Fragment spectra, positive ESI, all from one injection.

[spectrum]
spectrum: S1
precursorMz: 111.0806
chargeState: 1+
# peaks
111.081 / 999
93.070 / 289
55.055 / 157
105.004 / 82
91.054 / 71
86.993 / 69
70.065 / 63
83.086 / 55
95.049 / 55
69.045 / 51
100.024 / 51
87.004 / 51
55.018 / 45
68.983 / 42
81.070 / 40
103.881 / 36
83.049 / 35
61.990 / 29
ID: Neutral losses: H2O to 93.070, CO to 83.086, CH2O to 81.070, C4H8 to 55.018. Small ions: 95.049 C6H7O+, 93.070 C7H9+, 83.086 C6H11+, 81.070 C6H9+, 70.065 C4H8N+, 69.045 C3H5N2+, 55.055 C4H7+, 55.018 C3H3O+. Formula: undetermined. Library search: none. Retention 2.9 min.

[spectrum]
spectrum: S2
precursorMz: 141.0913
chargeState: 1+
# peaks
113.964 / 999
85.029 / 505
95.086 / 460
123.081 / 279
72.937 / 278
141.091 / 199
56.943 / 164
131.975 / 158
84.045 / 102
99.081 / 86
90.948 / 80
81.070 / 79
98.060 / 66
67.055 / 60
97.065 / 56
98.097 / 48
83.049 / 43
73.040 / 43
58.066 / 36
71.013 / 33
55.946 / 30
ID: Likely formula C8H12O2 ([M+H]+, ion C8H13O2+). Retention 3.0 min.

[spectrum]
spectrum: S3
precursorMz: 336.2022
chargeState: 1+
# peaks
123.081 / 999 (C8H11O+)
115.076 / 933 (C6H11O2+)
101.060 / 722 (C5H9O2+)
97.065 / 704 (C6H9O+)
109.065 / 290 (C7H9O+)
125.060 / 277 (C7H9O2+)
169.086 / 164 (C9H13O3+)
99.044 / 161 (C5H7O2+)
95.086 / 159 (C7H11+)
111.044 / 120 (C6H7O2+)
69.070 / 112 (C5H9+)
85.028 / 110 (C4H5O2+)
59.050 / 103 (C3H7O+)
141.091 / 90 (C8H13O2+)
55.055 / 89 (C4H7+)
57.034 / 82 (C3H5O+)
73.065 / 79 (C4H9O+)
99.081 / 73 (C6H11O+)
127.076 / 68 (C7H11O2+)
145.050 / 64 (C6H9O4+)
81.070 / 57 (C6H9+)
139.075 / 57 (C8H11O2+)
ID: Likely formula C15H26O7 ([M+NH4]+, ion C15H30NO7+). Retention 3.0 min.

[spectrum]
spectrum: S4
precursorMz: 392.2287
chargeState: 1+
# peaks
149.024 / 999 (C8H5O3+)
97.065 / 254 (C6H9O+)
101.060 / 162 (C5H9O2+)
111.080 / 159 (C7H11O+)
99.044 / 155 (C5H7O2+)
123.081 / 148 (C8H11O+)
109.065 / 144 (C7H9O+)
153.091 / 138 (C9H13O2+)
169.086 / 129 (C9H13O3+)
113.060 / 129 (C6H9O2+)
71.086 / 115 (C5H11+)
57.070 / 110 (C4H9+)
139.076 / 107 (C8H11O2+)
86.096 / 98
95.086 / 93 (C7H11+)
150.026 / 93
95.049 / 87 (C6H7O+)
121.101 / 80 (C9H13+)
115.076 / 79 (C6H11O2+)
125.060 / 77 (C7H9O2+)
70.065 / 77
131.071 / 75 (C6H11O3+)
ID: Ion formula probably C18H34NO8+. Retention 3.0 min.

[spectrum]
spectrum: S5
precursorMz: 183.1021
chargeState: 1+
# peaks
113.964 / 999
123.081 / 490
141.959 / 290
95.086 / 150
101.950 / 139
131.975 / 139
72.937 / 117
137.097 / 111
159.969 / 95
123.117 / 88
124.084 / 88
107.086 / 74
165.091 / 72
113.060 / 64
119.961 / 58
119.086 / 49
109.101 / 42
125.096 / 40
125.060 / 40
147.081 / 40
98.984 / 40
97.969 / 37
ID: Likely formula C10H14O3 ([M+H]+, ion C10H15O3+). Much of the strong signal is not assigned to this ion. Retention 3.0 min.

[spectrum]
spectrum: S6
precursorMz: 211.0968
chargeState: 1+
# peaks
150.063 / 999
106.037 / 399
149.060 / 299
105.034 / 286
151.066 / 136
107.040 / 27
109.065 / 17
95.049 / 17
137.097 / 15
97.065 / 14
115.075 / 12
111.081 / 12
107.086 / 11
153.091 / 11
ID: Composition C11H15O4+; not identified further. Much of the strong signal is not assigned to this ion. Retention 3.2 min.

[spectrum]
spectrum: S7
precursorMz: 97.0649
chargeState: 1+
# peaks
97.065 / 999 (C6H9O+ (precursor))
79.054 / 130 (C6H7+ (H2O lost))
69.070 / 100 (C5H9+ (CO lost))
69.045 / 57
55.018 / 40 (C3H3O+ (C3H6 lost))
67.055 / 40 (C5H7+ (CH2O lost))
70.029 / 29
55.055 / 27 (C4H7+ (C2H2O lost))
80.013 / 20
ID: Likely formula C6H8O ([M+H]+, ion C6H9O+). Retention 3.3 min.
Structure candidates for C6H8O [M+H]+, most likely first: 2-cyclohexen-1-one, O=C1C=CCCC1 (0.13); 3-methyl-2-cyclopenten-1-one, CC1=CC(=O)CC1 (0.11); CC1=CCCC1=O (0.06); none of these (0.70)

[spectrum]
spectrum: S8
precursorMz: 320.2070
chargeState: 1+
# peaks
97.065 / 999 (C6H9O+)
113.060 / 315 (C6H9O2+)
125.060 / 312 (C7H9O2+)
115.075 / 284 (C6H11O2+)
99.044 / 248 (C5H7O2+)
123.081 / 219 (C8H11O+)
99.080 / 201 (C6H11O+)
143.071 / 184 (C7H11O3+)
111.044 / 172 (C6H7O2+)
101.060 / 171 (C5H9O2+)
127.076 / 170 (C7H11O2+)
95.086 / 127 (C7H11+)
183.102 / 95
109.101 / 92 (C8H13+)
121.101 / 83 (C9H13+)
59.050 / 83 (C3H7O+)
109.065 / 77 (C7H9O+)
98.068 / 75
139.076 / 70 (C8H11O2+)
71.049 / 66 (C4H7O+)
125.096 / 62 (C8H13O+)
165.090 / 52
ID: Likely formula C15H26O6 ([M+NH4]+, ion C15H30NO6+). Retention 3.3 min.

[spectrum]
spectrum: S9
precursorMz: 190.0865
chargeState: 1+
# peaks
190.087 / 999 (C11H12NO2+ (precursor))
96.045 / 960 (C5H6NO+ (C6H6O lost))
105.963 / 120
149.953 / 73
112.084 / 35
173.081 / 31
67.919 / 30
ID: Ion formula probably C11H12NO2+. Retention 3.3 min.

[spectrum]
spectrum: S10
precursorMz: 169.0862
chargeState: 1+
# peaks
100.112 / 999
111.081 / 990 (C7H11O+ (C2H2O2 lost))
125.096 / 658 (C8H13O+ (CO2 lost))
93.070 / 347 (C7H9+ (C2H4O3 lost))
83.086 / 297 (C6H11+ (C3H2O3 lost))
88.953 / 260
109.102 / 256
153.091 / 252
107.086 / 198 (C8H11+ (CH2O3 lost))
89.071 / 184
69.070 / 160 (C5H9+)
113.060 / 146 (C6H9O2+ (C3H4O lost))
110.068 / 139
55.055 / 131 (C4H7+)
109.065 / 104 (C7H9O+ (C2H4O2 lost))
111.044 / 96 (C6H7O2+ (C3H6O lost))
124.084 / 79
97.065 / 75 (C6H9O+ (C3H4O2 lost))
135.118 / 67
142.146 / 64
67.055 / 60 (C5H7+)
84.960 / 56
ID: Composition C9H13O3+; not identified further. Retention 3.4 min.

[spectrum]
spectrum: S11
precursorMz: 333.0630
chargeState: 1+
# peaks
333.063 / 999 (C12H14N4NaO4S+ (precursor))
149.060 / 329 (C9H9O2+)
150.063 / 277 (C5H9N3NaO+)
97.065 / 115 (C6H9O+)
111.081 / 112 (C7H11O+)
113.060 / 101 (C6H9O2+)
115.075 / 79 (C6H11O2+)
99.044 / 63 (C5H7O2+)
101.060 / 59 (C5H9O2+)
109.065 / 54 (C7H9O+)
269.757 / 50
160.820 / 48
218.912 / 46
87.971 / 43
60.914 / 43
125.002 / 42
57.995 / 41
52.056 / 40
ID: Tentatively Sulfadimethoxine, COc1cc(NS(=O)(=O)c2ccc(N)cc2)nc(OC)n1 (C12H14N4O4S, [M+Na]+). Class: Benzene and substituted derivatives. This ion alone may not settle the call. Retention 3.4 min.

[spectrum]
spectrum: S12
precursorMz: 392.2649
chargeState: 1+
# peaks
149.024 / 999 (C8H5O3+)
97.065 / 463 (C6H9O+)
99.044 / 232 (C5H7O2+)
123.081 / 228 (C8H11O+)
113.060 / 220 (C6H9O2+)
115.075 / 145 (C6H11O2+)
101.060 / 125 (C5H9O2+)
150.027 / 124
109.065 / 122 (C7H9O+)
71.086 / 108 (C5H11+)
95.086 / 105 (C7H11+)
57.070 / 101 (C4H9+)
111.081 / 78 (C7H11O+)
137.097 / 65 (C9H13O+)
109.101 / 63 (C8H13+)
121.101 / 58 (C9H13+)
95.049 / 54 (C6H7O+)
55.055 / 54 (C4H7+)
167.034 / 48 (C8H7O4+)
99.081 / 47 (C6H11O+)
157.086 / 46 (C8H13O3+)
59.050 / 45 (C3H7O+)
ID: Likely formula C19H34O7 ([M+NH4]+, ion C19H38NO7+). Retention 3.5 min.

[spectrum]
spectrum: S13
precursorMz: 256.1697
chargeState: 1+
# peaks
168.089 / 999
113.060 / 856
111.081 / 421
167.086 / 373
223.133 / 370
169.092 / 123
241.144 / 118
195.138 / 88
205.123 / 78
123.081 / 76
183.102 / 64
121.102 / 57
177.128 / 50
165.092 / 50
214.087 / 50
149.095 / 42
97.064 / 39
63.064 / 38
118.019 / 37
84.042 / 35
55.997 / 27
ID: Ion formula probably C17H22NO+. Much of the strong signal is not assigned to this ion. Retention 3.5 min.

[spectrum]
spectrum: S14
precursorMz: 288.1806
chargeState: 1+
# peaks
169.086 / 999 (C9H13O3+)
97.065 / 747 (C6H9O+)
123.081 / 664 (C8H11O+)
101.060 / 639 (C5H9O2+)
95.086 / 601 (C7H11+)
113.060 / 439 (C6H9O2+)
99.044 / 430 (C5H7O2+)
127.075 / 345 (C7H11O2+)
111.081 / 263 (C7H11O+)
167.107 / 228 (C10H15O2+)
99.081 / 220 (C6H11O+)
67.055 / 207 (C5H7+)
227.128 / 199 (C12H19O4+ (C2H7NO lost))
109.065 / 194 (C7H9O+)
139.112 / 194 (C9H15O+)
59.050 / 190 (C3H7O+)
121.102 / 189 (C9H13+)
111.044 / 171 (C6H7O2+)
95.049 / 146 (C6H7O+)
137.096 / 131 (C9H13O+)
115.076 / 129 (C6H11O2+)
131.071 / 126 (C6H11O3+)
ID: Likely formula C14H22O5 ([M+NH4]+, ion C14H26NO5+). Retention 3.6 min.

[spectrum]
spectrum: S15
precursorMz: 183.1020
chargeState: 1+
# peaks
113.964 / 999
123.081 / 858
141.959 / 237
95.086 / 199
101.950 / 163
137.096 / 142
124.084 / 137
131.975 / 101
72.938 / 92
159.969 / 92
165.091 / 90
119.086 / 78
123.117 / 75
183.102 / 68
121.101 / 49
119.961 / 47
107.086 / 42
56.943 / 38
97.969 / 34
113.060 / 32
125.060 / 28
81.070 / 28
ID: Likely formula C10H14O3 ([M+H]+, ion C10H15O3+). Much of the strong signal is not assigned to this ion. Retention 3.6 min.

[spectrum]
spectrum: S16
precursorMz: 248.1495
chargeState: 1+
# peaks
59.050 / 999 (C3H7O+)
101.060 / 850 (C5H9O2+)
123.081 / 747 (C8H11O+)
57.034 / 675 (C3H5O+)
97.065 / 617 (C6H9O+)
71.049 / 603 (C4H7O+)
99.044 / 546 (C5H7O2+)
121.102 / 274 (C9H13+)
131.071 / 263 (C6H11O3+)
85.065 / 257 (C5H9O+)
113.060 / 234 (C6H9O2+)
55.055 / 186 (C4H7+)
111.081 / 184 (C7H11O+)
123.117 / 179 (C9H15+)
61.029 / 156 (C2H5O2+)
67.055 / 151 (C5H7+)
164.920 / 134
89.060 / 124 (C4H9O2+)
69.034 / 123 (C4H5O+)
95.086 / 122 (C7H11+)
102.064 / 108
107.086 / 106 (C8H11+)
ID: Likely formula C11H18O5 ([M+NH4]+, ion C11H22NO5+). Retention 3.6 min.

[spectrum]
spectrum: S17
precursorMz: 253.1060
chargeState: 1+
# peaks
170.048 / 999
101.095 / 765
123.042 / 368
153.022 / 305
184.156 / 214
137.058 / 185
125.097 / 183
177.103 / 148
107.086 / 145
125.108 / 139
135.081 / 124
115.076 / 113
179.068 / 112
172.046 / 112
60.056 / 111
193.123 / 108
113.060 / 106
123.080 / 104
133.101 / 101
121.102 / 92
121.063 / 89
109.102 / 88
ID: Ion formula probably C11H18NaO5+. A better scan would help confirm this. Retention 3.7 min.

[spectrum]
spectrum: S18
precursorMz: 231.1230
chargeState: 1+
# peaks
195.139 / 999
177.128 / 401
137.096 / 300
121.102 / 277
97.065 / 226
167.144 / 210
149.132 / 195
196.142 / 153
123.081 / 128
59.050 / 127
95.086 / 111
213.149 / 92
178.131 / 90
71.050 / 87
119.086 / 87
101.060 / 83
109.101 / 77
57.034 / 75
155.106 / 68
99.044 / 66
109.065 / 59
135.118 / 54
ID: Composition C11H19O5+; not identified further. This ion alone may not settle the call. Retention 3.7 min.

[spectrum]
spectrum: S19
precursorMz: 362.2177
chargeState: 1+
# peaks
113.060 / 999 (C6H9O2+)
97.065 / 580 (C6H9O+)
123.081 / 366 (C8H11O+)
99.044 / 333 (C5H7O2+)
101.060 / 223 (C5H9O2+)
115.075 / 188 (C6H11O2+)
111.081 / 145 (C7H11O+)
95.086 / 137 (C7H11+)
109.065 / 120 (C7H9O+)
125.060 / 117 (C7H9O2+)
141.091 / 108 (C8H13O2+)
169.086 / 106 (C9H13O3+)
55.055 / 94 (C4H7+)
59.050 / 92 (C3H7O+)
99.081 / 87 (C6H11O+)
74.097 / 74
85.028 / 64 (C4H5O2+)
73.065 / 64 (C4H9O+)
249.974 / 64
95.049 / 64 (C6H7O+)
114.063 / 61
137.097 / 59 (C9H13O+)
ID: Likely formula C17H28O7 ([M+NH4]+, ion C17H32NO7+). Retention 3.7 min.

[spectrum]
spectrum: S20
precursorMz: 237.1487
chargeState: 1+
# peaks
123.081 / 999 (C8H11O+)
105.034 / 391 (C7H5O+)
163.076 / 309 (C10H11O2+ (C4H10O lost))
121.102 / 293 (C9H13+)
59.050 / 211 (C3H7O+)
163.112 / 149 (C11H15O+ (C3H6O2 lost))
149.060 / 142 (C9H9O2+ (C5H12O lost))
101.060 / 135 (C5H9O2+)
180.111 / 127
179.108 / 76 (C11H15O2+ (C3H6O lost))
139.112 / 55 (C9H15O+ (C5H6O2 lost))
97.065 / 54 (C6H9O+)
124.084 / 53
138.100 / 53
181.123 / 52 (C11H17O2+ (C3H4O lost))
137.097 / 52 (C9H13O+)
203.144 / 46
85.028 / 45 (C4H5O2+)
185.134 / 44
89.060 / 42
145.102 / 42 (C11H13+ (C3H8O3 lost))
181.085 / 42
ID: Likely formula C14H20O3 ([M+H]+, ion C14H21O3+). Retention 3.8 min.

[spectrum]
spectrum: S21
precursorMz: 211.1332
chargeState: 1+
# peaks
195.139 / 999
177.128 / 754
137.097 / 723 (C9H13O+ (C3H6O2 lost))
121.102 / 699 (C9H13+ (C3H6O3 lost))
149.133 / 639 (C11H17+ (CH2O3 lost))
167.143 / 583 (C11H19O+ (CO2 lost))
109.102 / 423 (C8H13+)
109.065 / 335 (C7H9O+)
111.081 / 311 (C7H11O+)
107.086 / 308 (C8H11+)
57.034 / 265 (C3H5O+)
93.070 / 231 (C7H9+)
159.117 / 218
97.065 / 201 (C6H9O+)
152.116 / 180
135.117 / 180 (C10H15+ (C2H4O3 lost))
115.076 / 175 (C6H11O2+ (C6H8O lost))
95.086 / 150 (C7H11+)
153.091 / 131 (C9H13O2+ (C3H6O lost))
73.040 / 116
125.096 / 112 (C8H13O+ (C4H6O2 lost))
135.081 / 107 (C9H11O+ (C3H8O2 lost))
ID: Composition C12H19O3+; not identified further. Retention 3.8 min.

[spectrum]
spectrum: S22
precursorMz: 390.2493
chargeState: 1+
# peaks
149.024 / 999 (C8H5O3+)
97.065 / 290 (C6H9O+)
123.081 / 165 (C8H11O+)
101.060 / 129 (C5H9O2+)
99.044 / 125 (C5H7O2+)
71.086 / 125 (C5H11+)
169.086 / 122 (C9H13O3+)
57.070 / 114 (C4H9+)
109.065 / 108 (C7H9O+)
121.101 / 86 (C9H13+)
137.097 / 84 (C9H13O+)
111.081 / 84 (C7H11O+)
113.060 / 70 (C6H9O2+)
115.076 / 64 (C6H11O2+)
107.967 / 56
86.031 / 50
83.070 / 48
74.097 / 44
65.922 / 40
ID: Ion formula probably C19H36NO7+. Retention 3.9 min.

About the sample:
Source: Homo sapiens
Mass spectrometer: Q Exactive
Study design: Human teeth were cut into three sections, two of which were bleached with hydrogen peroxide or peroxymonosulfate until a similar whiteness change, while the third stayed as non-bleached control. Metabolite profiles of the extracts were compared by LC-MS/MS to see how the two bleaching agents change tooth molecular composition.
Preparation in this study: Teeth powdered, extracted with MeOH:H2O:EtOAc (1:1:1) with internal standard, dried, resuspended in MeOH:H2O; Vanquish UHPLC C18 column, Q Exactive, positive mode DDA.
Method: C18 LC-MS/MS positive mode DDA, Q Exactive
Treatment: hydrogen peroxide bleaching
Material: tooth crown (enamel and dentin)
Project: phase 3 300 human teeth samples
MassIVE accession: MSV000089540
